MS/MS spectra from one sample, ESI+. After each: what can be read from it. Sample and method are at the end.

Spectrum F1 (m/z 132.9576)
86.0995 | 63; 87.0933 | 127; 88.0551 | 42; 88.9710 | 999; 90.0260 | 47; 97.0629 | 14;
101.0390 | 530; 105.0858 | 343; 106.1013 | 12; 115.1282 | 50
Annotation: Reads as inorganic or metal-containing ion. This scan alone may not settle the call. Retention time: 10.0 min.

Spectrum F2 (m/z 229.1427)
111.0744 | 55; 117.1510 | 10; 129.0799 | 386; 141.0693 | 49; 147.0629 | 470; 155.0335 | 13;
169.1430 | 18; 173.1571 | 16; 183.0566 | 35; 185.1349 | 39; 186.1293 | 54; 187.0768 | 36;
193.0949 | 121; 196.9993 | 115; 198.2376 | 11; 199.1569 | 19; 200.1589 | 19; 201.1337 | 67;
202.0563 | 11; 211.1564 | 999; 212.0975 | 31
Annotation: Tentative composition C12H21O4+. This scan alone may not settle the call. Some main peaks are unassigned, so the spectrum may be mixed. Retention time: 10.0 min.

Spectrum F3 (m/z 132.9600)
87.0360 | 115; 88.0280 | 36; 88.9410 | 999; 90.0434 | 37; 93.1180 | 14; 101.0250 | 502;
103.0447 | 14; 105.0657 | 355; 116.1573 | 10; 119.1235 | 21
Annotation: Reads as inorganic or metal-containing ion. This scan alone may not settle the call. Retention time: 10.0 min.

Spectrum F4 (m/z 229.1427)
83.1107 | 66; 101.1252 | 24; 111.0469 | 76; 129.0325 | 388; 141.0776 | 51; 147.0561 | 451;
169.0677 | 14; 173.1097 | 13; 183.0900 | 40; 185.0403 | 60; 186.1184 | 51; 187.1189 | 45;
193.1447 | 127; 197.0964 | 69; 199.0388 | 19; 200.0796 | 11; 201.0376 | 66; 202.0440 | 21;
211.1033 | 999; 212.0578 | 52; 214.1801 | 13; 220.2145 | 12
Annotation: Composition C12H21O4+; not identified further. This scan alone may not settle the call. Some main peaks are unassigned, so the spectrum may be mixed. Retention time: 10.0 min.

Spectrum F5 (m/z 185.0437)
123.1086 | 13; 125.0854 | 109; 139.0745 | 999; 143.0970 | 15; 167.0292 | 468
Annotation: Composition C8H9O5+; not identified further. This scan alone may not settle the call. Some main peaks are unassigned, so the spectrum may be mixed. Retention time: 10.0 min.

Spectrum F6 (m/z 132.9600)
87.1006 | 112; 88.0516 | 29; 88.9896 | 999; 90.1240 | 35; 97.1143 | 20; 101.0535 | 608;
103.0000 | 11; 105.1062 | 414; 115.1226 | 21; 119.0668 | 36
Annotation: Reads as inorganic or metal-containing ion. This scan alone may not settle the call. Retention time: 10.0 min.

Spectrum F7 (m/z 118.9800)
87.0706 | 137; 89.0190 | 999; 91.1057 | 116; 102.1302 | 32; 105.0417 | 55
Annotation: Reads as inorganic or metal-containing ion. This scan alone may not settle the call. Retention time: 10.1 min.

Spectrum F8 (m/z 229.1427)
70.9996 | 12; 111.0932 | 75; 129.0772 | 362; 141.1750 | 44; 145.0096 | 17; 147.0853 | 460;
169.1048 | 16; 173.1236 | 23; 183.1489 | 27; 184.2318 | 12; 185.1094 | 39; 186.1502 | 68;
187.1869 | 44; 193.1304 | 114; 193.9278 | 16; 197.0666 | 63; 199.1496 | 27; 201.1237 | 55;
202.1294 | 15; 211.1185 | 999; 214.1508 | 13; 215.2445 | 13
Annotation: Composition C12H21O4+; not identified further. This scan alone may not settle the call. Some main peaks are unassigned, so the spectrum may be mixed. Retention time: 10.1 min.

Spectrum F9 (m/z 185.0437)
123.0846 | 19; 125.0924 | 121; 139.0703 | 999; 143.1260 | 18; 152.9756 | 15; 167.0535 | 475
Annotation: Composition C8H9O5+; not identified further. This scan alone may not settle the call. Some main peaks are unassigned, so the spectrum may be mixed. Retention time: 10.1 min.

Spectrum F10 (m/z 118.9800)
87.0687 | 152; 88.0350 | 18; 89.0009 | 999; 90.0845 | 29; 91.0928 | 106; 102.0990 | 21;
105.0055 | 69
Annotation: Reads as inorganic or metal-containing ion. This scan alone may not settle the call. Retention time: 10.1 min.

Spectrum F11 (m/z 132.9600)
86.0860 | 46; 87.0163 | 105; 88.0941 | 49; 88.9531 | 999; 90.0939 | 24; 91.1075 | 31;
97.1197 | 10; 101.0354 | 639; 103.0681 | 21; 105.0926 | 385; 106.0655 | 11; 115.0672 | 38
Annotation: Reads as inorganic or metal-containing ion. This scan alone may not settle the call. Retention time: 10.1 min.

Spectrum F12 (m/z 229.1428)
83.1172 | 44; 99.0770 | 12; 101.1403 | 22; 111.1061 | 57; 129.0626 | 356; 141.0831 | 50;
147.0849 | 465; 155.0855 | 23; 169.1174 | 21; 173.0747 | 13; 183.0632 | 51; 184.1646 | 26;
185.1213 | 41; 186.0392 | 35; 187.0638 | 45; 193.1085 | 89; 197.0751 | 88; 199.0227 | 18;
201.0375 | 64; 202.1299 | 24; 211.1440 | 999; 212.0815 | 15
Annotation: Tentative composition C12H21O4+. This scan alone may not settle the call. Some main peaks are unassigned, so the spectrum may be mixed. Retention time: 10.1 min.

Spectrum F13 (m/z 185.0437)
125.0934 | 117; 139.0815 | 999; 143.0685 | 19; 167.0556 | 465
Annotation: Composition C8H9O5+; not identified further. This scan alone may not settle the call. Some main peaks are unassigned, so the spectrum may be mixed. Retention time: 10.1 min.

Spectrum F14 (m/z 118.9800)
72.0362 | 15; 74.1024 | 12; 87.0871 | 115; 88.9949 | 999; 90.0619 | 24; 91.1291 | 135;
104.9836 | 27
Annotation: Reads as inorganic or metal-containing ion. This scan alone may not settle the call. Retention time: 10.1 min.

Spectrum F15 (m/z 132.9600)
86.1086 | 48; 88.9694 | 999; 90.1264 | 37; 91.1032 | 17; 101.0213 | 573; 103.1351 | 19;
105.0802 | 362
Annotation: Reads as inorganic or metal-containing ion. This scan alone may not settle the call. Retention time: 10.1 min.

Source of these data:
Source: Homo sapiens
MS platform: LTQ Orbitrap Velos (Thermo Scientific)
Study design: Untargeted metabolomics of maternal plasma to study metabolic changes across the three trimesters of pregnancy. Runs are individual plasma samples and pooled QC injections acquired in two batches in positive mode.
Preparation in this study: Plasma extraction, reverse phase LC-MS on LTQ Orbitrap Velos, positive electrospray ionization, two analytical batches with pooled QC injections.
Run details: material: maternal plasma
Dataset: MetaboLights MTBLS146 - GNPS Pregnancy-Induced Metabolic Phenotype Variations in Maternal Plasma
